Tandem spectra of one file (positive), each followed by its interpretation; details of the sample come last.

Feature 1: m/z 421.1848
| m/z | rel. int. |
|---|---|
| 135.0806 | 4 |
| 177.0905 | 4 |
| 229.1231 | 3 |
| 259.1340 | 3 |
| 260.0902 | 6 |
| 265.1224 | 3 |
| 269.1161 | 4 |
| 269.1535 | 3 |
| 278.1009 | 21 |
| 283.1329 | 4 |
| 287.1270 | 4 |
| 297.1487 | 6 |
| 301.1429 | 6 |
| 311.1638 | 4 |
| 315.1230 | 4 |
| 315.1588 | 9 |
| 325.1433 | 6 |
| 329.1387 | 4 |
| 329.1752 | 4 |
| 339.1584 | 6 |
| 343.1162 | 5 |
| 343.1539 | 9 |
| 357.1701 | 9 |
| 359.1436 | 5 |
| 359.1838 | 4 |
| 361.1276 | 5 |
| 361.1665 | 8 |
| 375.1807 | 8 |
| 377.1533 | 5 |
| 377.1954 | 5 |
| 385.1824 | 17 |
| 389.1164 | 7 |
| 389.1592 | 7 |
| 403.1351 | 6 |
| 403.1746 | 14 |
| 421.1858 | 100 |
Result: The ion is C22H29O8+. This scan alone may not settle the call. Retention time: 5.6 min.

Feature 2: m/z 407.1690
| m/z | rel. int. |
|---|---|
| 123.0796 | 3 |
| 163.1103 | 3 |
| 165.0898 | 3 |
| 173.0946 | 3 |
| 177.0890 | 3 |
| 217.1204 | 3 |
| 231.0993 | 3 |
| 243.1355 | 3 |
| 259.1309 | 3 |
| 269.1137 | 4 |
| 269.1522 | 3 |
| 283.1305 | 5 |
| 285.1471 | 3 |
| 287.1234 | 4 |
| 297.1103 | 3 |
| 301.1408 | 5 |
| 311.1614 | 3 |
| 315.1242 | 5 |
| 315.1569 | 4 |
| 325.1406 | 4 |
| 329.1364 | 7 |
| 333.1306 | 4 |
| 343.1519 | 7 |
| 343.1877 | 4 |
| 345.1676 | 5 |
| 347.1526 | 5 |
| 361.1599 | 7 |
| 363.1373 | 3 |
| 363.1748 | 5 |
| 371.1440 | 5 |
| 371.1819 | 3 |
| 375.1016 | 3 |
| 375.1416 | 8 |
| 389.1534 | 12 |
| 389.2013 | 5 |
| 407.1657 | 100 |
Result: The ion is C21H27O8+. This scan alone may not settle the call. (p = 0.94). Retention time: 5.6 min.
Peak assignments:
- 407.1657 precursor
- 375.1416 C20H23O7+ (loss of CH4O)
- 345.1676 C20H25O5+ (loss of CH2O3)
- 343.1519 C20H23O5+ (loss of CH2O2 + H2O)
- 333.1306 C18H21O6+ (loss of C3H6O2)
- 329.1364 C19H21O5+ (loss of C2H6O3)
- 325.1406 C20H21O4+ (loss of CH6O4)
- 315.1569 C19H23O4+ (loss of C2H4O4)
- 311.1614 C20H23O3+ (loss of CH4O5)
- 301.1408 C18H21O4+
- 297.1103 C18H17O4+
- 285.1471 C18H21O3+
- 283.1305 C18H19O3+
- 269.1522 C18H21O2+
- 259.1309 C16H19O3+
- 231.0993 C14H15O3+
- 217.1204 C14H17O2+
- 173.0946 C12H13O+
- 165.0898 C10H13O2+
- 163.1103 C11H15O+
- 123.0796 C8H11O+

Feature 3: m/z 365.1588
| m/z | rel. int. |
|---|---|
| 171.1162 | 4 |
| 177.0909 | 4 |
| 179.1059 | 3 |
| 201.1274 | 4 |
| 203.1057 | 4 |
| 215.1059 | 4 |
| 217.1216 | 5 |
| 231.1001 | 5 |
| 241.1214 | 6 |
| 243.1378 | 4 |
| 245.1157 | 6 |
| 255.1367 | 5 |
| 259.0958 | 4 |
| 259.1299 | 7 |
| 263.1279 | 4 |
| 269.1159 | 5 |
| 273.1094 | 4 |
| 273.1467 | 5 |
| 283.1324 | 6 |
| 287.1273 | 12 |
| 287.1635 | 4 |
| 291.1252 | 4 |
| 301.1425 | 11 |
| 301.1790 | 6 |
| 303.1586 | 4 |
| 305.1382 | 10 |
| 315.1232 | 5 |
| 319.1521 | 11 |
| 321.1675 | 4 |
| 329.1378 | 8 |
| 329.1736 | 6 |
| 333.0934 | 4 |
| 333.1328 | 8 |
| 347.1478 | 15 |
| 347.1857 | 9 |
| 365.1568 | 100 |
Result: Ion C19H25O7+, likely [M+H]+ of C19H24O7; structure open. (p = 0.89). Retention time: 5.6 min.
Peak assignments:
- 365.1568 precursor
- 347.1478 C19H23O6+ (loss of H2O)
- 329.1378 C19H21O5+ (loss of 2 H2O)
- 321.1675 C18H25O5+ (loss of CO2)
- 319.1521 C18H23O5+ (loss of CH2O2)
- 303.1586 C18H23O4+ (loss of CH2O3)
- 301.1425 C18H21O4+ (loss of CH2O2 + H2O)
- 287.1635 C18H23O3+ (loss of CH2O4)
- 287.1273 C17H19O4+ (loss of C2H6O3)
- 283.1324 C18H19O3+ (loss of CH6O4)
- 273.1467 C17H21O3+ (loss of C2H4O4)
- 269.1159 C17H17O3+ (loss of C2H8O4)
- 259.0958 C15H15O4+
- 255.1367 C17H19O2+
- 245.1157 C15H17O3+
- 241.1214 C16H17O2+
- 231.1001 C14H15O3+
- 217.1216 C14H17O2+
- 215.1059 C14H15O2+
- 203.1057 C13H15O2+
- 179.1059 C11H15O2+
- 177.0909 C11H13O2+
- 171.1162 C13H15+

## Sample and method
Source given for the study: environmental samples
Acquired on: LTQ Orbitrap Elite
Study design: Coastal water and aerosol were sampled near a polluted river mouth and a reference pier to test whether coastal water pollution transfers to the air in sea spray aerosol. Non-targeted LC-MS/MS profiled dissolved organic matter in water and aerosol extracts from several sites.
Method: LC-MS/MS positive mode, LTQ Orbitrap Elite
Site: Imperial Beach
Setting: pier ocean water
Latitude and longitude as deposited: 32.58 N, 117.14 W
Extract: PPL solid-phase extraction
Material: seawater or river water
Data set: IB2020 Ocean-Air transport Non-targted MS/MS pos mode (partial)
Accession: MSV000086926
